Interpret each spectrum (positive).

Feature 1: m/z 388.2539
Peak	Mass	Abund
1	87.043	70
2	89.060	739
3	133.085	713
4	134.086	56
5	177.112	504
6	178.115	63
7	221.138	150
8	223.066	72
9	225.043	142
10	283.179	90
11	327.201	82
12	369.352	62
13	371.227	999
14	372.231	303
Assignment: Tentatively Octaethylene glycol, OCCOCCOCCOCCOCCOCCOCCOCCO (C16H34O9, [M+NH4]+). Likely class: Organooxygen compounds. Retention 0.7 min.
Structure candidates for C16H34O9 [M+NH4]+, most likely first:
- Octaethylene glycol, OCCOCCOCCOCCOCCOCCOCCOCCO: 0.55
- none of these: 0.45
Peaks:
- 371.227 C16H35O9+ loss of NH3
- 327.201 C14H31O8+ loss of C2H7NO
- 177.112 C8H17O4+
- 133.085 C6H13O3+
- 89.060 C4H9O2+
- 87.043 C4H7O2+

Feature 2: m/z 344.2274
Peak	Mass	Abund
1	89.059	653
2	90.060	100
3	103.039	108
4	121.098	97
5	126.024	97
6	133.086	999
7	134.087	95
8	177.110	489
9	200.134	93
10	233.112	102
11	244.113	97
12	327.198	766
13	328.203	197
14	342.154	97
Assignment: Tentatively heptaethylene glycol, OCCOCCOCCOCCOCCOCCOCCO (C14H30O8, [M+NH4]+). Retention 0.7 min.
Structure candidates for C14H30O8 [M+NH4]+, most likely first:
- heptaethylene glycol, OCCOCCOCCOCCOCCOCCOCCO: 0.56
- none of these: 0.44
Peaks:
- 133.086 C6H13O3+
- 103.039 C4H7O3+
- 89.059 C4H9O2+

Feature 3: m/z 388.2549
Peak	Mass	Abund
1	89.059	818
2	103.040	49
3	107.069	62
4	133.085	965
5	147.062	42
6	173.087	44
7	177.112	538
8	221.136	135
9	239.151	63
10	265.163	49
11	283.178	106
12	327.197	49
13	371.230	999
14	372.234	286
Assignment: Tentative composition C16H38NO9+. This scan alone may not settle the call. Retention 0.7 min.
Peaks:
- 177.112 C8H17O4+
- 133.085 C6H13O3+
- 107.069 C4H11O3+
- 89.059 C4H9O2+

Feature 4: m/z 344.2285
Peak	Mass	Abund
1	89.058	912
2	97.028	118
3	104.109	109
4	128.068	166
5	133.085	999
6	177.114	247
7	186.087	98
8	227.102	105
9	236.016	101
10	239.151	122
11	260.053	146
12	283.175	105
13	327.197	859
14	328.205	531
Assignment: Tentative composition C14H34NO8+. This scan alone may not settle the call. Retention 0.7 min.
Peaks:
- 239.151 C13H21NO3+•
- 177.114 C11H15NO+•
- 133.085 C6H13O3+
- 97.028 C5H5O2+
- 89.058 C4H9O2+

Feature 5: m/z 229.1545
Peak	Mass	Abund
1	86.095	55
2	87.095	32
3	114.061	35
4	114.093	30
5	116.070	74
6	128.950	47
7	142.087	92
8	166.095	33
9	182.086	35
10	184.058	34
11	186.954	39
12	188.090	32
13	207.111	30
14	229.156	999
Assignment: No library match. No confident formula. Small ions: 116.070 C5H10NO2+. Retention 0.8 min.

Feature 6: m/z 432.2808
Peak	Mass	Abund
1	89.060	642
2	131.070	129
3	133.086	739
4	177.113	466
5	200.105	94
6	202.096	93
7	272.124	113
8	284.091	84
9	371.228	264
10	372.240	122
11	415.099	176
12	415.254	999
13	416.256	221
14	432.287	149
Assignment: Tentative composition C18H42NO10+. This scan alone may not settle the call. Retention 0.8 min.
Peaks:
- 415.254 C18H39O10+ loss of NH3
- 133.086 C6H13O3+
- 131.070 C6H11O3+
- 89.060 C4H9O2+

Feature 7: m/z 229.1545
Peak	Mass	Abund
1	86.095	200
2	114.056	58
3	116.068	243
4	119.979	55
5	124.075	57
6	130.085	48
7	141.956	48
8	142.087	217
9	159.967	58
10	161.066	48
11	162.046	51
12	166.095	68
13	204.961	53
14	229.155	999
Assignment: Tentative composition C11H21N2O3+. This scan alone may not settle the call. Retention 0.8 min.

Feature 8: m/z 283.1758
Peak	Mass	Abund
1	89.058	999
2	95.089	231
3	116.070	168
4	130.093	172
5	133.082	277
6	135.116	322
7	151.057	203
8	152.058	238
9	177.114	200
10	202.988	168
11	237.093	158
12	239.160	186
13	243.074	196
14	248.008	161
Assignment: Tentative composition C12H27O7+. This scan alone may not settle the call. Much of the strong signal is not assigned to this ion. Retention 0.8 min.

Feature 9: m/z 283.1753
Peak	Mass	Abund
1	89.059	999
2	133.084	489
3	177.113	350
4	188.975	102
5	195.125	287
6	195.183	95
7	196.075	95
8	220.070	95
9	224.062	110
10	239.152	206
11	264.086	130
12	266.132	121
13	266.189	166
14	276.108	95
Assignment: Tentatively Hexaethylene glycol, OCCOCCOCCOCCOCCOCCO (C12H26O7, [M+H]+). Retention 0.8 min.

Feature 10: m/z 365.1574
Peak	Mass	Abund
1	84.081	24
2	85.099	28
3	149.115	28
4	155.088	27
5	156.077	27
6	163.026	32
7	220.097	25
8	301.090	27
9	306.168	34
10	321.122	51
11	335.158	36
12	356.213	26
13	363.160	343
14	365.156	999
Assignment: Tentative composition C15H21N6O5+. This spectrum alone may not be enough to confirm it. Retention 0.8 min.

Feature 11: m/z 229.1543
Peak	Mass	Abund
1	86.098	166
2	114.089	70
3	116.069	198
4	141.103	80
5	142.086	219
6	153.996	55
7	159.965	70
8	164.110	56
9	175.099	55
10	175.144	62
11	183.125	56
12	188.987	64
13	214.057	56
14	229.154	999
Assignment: Tentative composition C11H21N2O3+. Retention 0.8 min.

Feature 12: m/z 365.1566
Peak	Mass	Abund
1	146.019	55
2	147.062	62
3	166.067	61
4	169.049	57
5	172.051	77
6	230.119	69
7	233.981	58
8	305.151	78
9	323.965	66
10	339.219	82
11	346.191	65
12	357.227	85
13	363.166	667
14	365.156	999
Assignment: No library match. No confident formula. Retention 0.8 min.

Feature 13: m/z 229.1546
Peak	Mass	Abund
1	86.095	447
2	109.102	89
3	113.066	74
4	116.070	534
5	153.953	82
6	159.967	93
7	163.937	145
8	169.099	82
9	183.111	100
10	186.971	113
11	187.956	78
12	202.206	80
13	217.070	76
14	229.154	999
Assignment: C11H21N2O3+; most likely C11H20N2O3 as [M+H]+. No structure assigned. Retention 0.8 min.

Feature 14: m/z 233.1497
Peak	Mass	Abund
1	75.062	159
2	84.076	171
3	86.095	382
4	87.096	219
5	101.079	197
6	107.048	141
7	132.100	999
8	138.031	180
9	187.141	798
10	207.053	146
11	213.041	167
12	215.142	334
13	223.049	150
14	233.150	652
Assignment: Tentative composition C10H21N2O4+. Much of the strong signal is not assigned to this ion. Retention 0.8 min.

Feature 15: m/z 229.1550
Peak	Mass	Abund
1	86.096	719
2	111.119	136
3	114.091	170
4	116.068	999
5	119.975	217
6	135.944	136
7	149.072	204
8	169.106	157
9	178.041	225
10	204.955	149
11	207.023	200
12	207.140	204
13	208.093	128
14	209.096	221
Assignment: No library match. No confident formula. Small ions: 114.091 C6H12NO+, 86.096 C5H12N+. Often a marker: 86.096 (leucine or isoleucine immonium); isomers are possible. Retention 0.8 min.

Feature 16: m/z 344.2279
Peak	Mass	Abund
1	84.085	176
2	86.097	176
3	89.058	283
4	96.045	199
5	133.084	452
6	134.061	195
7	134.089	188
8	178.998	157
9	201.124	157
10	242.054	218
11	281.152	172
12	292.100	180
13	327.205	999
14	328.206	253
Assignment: Tentative composition C14H34NO8+. This scan alone may not settle the call. Much of the strong signal is not assigned to this ion. Retention 0.9 min.

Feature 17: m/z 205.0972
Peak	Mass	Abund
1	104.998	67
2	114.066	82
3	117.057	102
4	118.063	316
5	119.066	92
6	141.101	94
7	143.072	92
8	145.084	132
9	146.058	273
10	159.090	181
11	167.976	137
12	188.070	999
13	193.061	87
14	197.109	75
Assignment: [M+H]+ of C11H12N2O2, probably Tryptophan, NC(Cc1c[nH]c2ccccc12)C(=O)O. Likely class: Indoles and derivatives. This scan alone may not settle the call. Retention 0.9 min.
Structure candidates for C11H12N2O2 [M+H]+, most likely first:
- Tryptophan, NC(Cc1c[nH]c2ccccc12)C(=O)O: 0.79
- none of these: 0.21
Peaks:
- 188.070 C11H10NO2+ loss of NH3
- 159.090 C10H11N2+ tryptophan immonium
- 117.057 C8H7N+•

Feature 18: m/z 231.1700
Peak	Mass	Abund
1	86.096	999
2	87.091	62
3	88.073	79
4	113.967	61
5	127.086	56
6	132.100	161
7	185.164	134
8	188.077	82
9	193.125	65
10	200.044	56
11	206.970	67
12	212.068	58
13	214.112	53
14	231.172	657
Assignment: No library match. Tentative formulas, best first: C11H23N2O3+ 0.64. Top candidate: [M+H]+ of C11H22N2O3. If C11H23N2O3+: fragment formulas: 185.164 C10H21N2O+, 127.086 C6H11N2O+, 87.091 C4H11N2+, 86.096 C5H12N+. Mass differences fit CH2O2 to 185.164. Retention 1.0 min.

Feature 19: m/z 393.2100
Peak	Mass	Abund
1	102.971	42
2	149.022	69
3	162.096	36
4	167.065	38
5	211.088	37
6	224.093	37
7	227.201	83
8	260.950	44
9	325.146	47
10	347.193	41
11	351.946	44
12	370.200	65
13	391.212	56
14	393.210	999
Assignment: Tentative composition C16H34NaO9+. This ion alone may not settle the call. Retention 1.1 min.

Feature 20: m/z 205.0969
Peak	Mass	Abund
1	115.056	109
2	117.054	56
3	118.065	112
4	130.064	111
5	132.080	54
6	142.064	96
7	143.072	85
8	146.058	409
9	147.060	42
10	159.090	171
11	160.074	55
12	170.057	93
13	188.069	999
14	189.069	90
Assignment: [M+H]+ of C11H12N2O2, probably Tryptophan, NC(Cc1c[nH]c2ccccc12)C(=O)O. Likely class: Indoles and derivatives. This scan alone may not settle the call. Retention 1.2 min.
Structure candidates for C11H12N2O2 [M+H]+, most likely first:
- Tryptophan, NC(Cc1c[nH]c2ccccc12)C(=O)O: 0.84
- none of these: 0.16
Peaks:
- 188.069 C11H10NO2+ loss of NH3
- 160.074 C10H10NO+ loss of CH3NO
- 142.064 C10H8N+ loss of CH5NO2
- 132.080 C9H10N+ loss of C2H3NO2
- 130.064 C9H8N+ indolylmethyl (quinolinium)
- 118.065 C8H8N+ loss of C3H5NO2

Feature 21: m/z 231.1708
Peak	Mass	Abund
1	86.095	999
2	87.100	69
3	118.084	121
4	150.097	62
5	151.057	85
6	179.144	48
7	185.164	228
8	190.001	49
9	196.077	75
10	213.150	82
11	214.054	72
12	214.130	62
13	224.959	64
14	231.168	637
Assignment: C11H23N2O3+; most likely C11H22N2O3 as [M+H]+. No structure assigned. Likely class: Carboxylic acids and derivatives. Retention 1.2 min.
Structure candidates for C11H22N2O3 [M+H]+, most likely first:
- H-Ile-Val-OH, CCC(C)C(N)C(=O)NC(C(=O)O)C(C)C: 0.10
- Leucylvaline, CC(C)CC(N)C(=O)NC(C(=O)O)C(C)C: 0.05
- none of these: 0.85
Peaks:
- 231.168 C11H23N2O3+ (precursor)
- 185.164 C10H21N2O+ loss of CH2O2
- 86.095 C5H12N+

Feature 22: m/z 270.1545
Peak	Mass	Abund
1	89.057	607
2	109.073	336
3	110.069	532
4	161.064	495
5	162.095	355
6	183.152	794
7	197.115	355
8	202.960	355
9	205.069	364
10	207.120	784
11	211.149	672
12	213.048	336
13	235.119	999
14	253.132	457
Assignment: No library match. No confident formula. Retention 1.3 min.

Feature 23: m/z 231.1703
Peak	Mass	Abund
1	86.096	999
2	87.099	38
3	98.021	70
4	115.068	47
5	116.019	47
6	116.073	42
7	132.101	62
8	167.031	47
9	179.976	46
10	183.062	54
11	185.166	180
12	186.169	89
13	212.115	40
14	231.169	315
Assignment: C11H23N2O3+; most likely C11H22N2O3 as [M+H]+. No structure assigned. Likely class: Carboxylic acids and derivatives. This scan alone may not settle the call. Retention 1.3 min.
Structure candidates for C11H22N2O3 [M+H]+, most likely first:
- H-Ile-Val-OH, CCC(C)C(N)C(=O)NC(C(=O)O)C(C)C: 0.08
- Leucylvaline, CC(C)CC(N)C(=O)NC(C(=O)O)C(C)C: 0.04
- none of these: 0.88
Peaks:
- 231.169 C11H23N2O3+ (precursor)
- 132.101 C6H14NO2+ loss of C5H9NO
- 86.096 C5H12N+

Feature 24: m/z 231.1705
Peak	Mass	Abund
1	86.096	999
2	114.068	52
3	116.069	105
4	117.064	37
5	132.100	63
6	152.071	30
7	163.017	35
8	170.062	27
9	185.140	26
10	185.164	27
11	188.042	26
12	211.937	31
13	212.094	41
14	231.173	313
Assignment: C11H23N2O3+; most likely C11H22N2O3 as [M+H]+. No structure assigned. Likely class: Carboxylic acids and derivatives. This scan alone may not settle the call. Retention 1.3 min.
Peaks:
- 86.096 C5H12N+

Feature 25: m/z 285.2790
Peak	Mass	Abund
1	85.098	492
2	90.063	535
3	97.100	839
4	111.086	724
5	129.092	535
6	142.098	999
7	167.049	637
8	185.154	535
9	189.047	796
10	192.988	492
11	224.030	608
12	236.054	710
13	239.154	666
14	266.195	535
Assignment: Tentative composition C18H37O2+. Retention 1.3 min.

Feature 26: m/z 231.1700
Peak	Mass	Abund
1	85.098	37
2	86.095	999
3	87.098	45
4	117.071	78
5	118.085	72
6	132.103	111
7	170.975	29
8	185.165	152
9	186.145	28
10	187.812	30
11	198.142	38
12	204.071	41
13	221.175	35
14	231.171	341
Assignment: C11H23N2O3+; most likely C11H22N2O3 as [M+H]+. No structure assigned. Likely class: Carboxylic acids and derivatives. This scan alone may not settle the call. Retention 1.3 min.
Peaks:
- 231.171 C11H23N2O3+ (precursor)
- 185.165 C10H21N2O+ loss of CH2O2
- 118.085 C5H12NO2+
- 86.095 C5H12N+

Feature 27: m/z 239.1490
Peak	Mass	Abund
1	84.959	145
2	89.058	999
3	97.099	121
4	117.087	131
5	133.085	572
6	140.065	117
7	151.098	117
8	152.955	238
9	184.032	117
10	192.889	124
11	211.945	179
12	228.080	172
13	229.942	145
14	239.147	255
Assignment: Ion formula C10H23O6+; adduct and structure open. This scan alone may not settle the call. Retention 1.3 min.

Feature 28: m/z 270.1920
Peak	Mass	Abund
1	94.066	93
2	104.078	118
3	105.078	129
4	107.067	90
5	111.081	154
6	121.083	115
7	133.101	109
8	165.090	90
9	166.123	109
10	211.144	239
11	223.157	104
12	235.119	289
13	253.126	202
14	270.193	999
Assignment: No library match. No confident formula. Small ions: 133.101 C10H13+. Retention 1.3 min.

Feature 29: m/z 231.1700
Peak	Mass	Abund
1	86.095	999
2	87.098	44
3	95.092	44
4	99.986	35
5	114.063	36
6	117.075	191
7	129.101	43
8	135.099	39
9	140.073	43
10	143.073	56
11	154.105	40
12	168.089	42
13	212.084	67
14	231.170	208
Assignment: C11H23N2O3+; most likely C11H22N2O3 as [M+H]+. No structure assigned. Likely class: Carboxylic acids and derivatives. Retention 1.3 min.
Peaks:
- 231.170 C11H23N2O3+ (precursor)
- 129.101 C6H13N2O+
- 86.095 C5H12N+

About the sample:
Species: Homo sapiens
Mass spectrometer: maXis
Study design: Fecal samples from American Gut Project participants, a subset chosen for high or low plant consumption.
Preparation in this study: Fecal samples extracted with ethanol; C18 reversed-phase UPLC on a Bruker maXis Impact, positive-mode LC-MS/MS.
Material: feces
Method: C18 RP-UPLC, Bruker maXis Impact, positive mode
Extract: ethanol
Title: AGP high/low plant consumption subset
Accession: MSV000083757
